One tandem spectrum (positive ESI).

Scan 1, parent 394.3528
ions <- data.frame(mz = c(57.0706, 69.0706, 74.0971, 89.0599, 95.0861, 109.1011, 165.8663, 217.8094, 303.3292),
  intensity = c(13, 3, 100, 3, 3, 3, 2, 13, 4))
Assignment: Ion formula probably C21H48NO5+. (p = 0.52). Observed at 9.6 min.
Peak assignments: m/z 74.0971 C4H12N+; m/z 57.0706 C4H9+

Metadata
Mass spectrometer: Q Exactive HF
Preparation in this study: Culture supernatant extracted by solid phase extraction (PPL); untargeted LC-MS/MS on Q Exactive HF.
Study design: Exo-metabolomics of culture supernatant from iron oxidizing bacteria, compared with medium blanks. Supernatants were solid phase extracted and analysed by untargeted LC-MS/MS.
Extract: solid phase extraction (PPL)
Run type: medium control
Study: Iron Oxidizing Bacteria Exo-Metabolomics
